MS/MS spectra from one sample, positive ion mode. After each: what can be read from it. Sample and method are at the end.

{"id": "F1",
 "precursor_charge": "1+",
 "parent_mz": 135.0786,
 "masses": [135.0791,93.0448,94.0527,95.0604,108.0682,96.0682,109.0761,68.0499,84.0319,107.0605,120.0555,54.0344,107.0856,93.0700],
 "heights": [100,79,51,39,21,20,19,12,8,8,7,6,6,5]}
Neutral losses: HCN to 108.0682. Fragments with one fitting formula: 120.0555 C6H6N3+, 107.0856 C8H11+, 107.0605 C6H7N2+, 95.0604 C5H7N2+, 93.0700 C7H9+, 93.0448 C5H5N2+, 68.0499 C4H6N+. Retention 377 s.

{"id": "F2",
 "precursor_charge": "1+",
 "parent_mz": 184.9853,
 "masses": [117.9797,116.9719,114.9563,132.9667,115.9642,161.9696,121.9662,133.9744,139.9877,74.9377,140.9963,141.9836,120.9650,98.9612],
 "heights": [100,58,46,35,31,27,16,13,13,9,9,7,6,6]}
Likely inorganic or metal-containing ion. Retention 378 s.

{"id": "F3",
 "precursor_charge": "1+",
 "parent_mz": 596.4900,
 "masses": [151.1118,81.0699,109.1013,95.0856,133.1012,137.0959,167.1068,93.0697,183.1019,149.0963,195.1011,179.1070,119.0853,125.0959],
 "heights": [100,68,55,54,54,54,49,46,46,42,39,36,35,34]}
C35H66NO6+; most likely C35H62O6 as [M+NH4]+. No structure assigned. A better scan would help confirm this. Retention 381 s.
Annotated peaks: 195.1011: C11H15O3+ | 183.1019: C10H15O3+ | 179.1070: C11H15O2+ | 167.1068: C10H15O2+ | 151.1118: C10H15O+ | 149.0963: C10H13O+ | 137.0959: C9H13O+ | 119.0853: C9H11+ | 109.1013: C8H13+ | 95.0856: C7H11+ | 93.0697: C7H9+ | 81.0699: C6H9+

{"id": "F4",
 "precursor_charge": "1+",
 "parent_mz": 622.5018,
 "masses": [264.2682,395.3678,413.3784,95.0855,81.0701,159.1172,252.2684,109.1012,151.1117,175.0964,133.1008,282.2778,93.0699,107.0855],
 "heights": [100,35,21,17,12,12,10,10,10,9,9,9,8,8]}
Best ion formula, uncertain: C37H68NO6+. Another ion of the same compound would help confirm this. Retention 382 s.
Annotated peaks: 413.3784: C29H49O+ | 282.2778: C18H36NO+ | 264.2682: C18H34N+ | 252.2684: C17H34N+ | 175.0964: C8H15O4+ | 159.1172: C12H15+ | 151.1117: C10H15O+ | 109.1012: C8H13+ | 107.0855: C8H11+ | 95.0855: C7H11+ | 93.0699: C7H9+ | 81.0701: C6H9+

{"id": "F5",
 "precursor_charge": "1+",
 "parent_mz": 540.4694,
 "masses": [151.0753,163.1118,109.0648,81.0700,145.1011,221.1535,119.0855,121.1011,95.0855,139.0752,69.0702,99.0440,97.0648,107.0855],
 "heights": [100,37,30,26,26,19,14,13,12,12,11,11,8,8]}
Fragments with one fitting formula: 145.1011 C11H13+, 119.0855 C9H11+, 107.0855 C8H11+, 95.0855 C7H11+, 81.0700 C6H9+, 69.0702 C5H9+. Retention 382 s.

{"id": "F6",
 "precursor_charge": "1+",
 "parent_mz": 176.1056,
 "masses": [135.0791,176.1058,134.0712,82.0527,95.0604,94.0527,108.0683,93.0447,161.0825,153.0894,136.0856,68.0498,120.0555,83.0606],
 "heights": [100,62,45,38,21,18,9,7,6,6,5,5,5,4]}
Best ion formula, uncertain: C9H15NNaO+. Another ion of the same compound would help confirm this. Retention 385 s.

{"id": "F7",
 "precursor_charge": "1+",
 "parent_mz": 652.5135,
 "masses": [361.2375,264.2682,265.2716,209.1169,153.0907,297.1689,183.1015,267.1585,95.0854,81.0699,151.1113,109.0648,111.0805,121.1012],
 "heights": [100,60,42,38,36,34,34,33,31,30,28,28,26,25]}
Best ion formula, uncertain: C38H70NO7+. Retention 386 s.
Annotated peaks: 297.1689: C16H25O5+ | 267.1585: C15H23O4+ | 264.2682: C18H34N+ | 209.1169: C12H17O3+ | 183.1015: C10H15O3+ | 153.0907: C9H13O2+ | 151.1113: C10H15O+ | 111.0805: C7H11O+ | 109.0648: C7H9O+ | 95.0854: C7H11+ | 81.0699: C6H9+

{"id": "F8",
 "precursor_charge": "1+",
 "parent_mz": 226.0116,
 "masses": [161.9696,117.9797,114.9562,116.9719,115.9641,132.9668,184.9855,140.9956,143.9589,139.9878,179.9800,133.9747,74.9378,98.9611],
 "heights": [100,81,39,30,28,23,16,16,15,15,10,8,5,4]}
Likely inorganic or metal-containing ion. Retention 389 s.

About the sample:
Sample origin: Homo sapiens
Acquired on: Q Exactive
Method: C18 positive ESI, Q Exactive
Clinical group: healthy
Material: anal region
Extract: ethanol-water (9:1)
Title: Amerindians UrbanizationGradient
Tags: feces, urine, skin, urban
MassIVE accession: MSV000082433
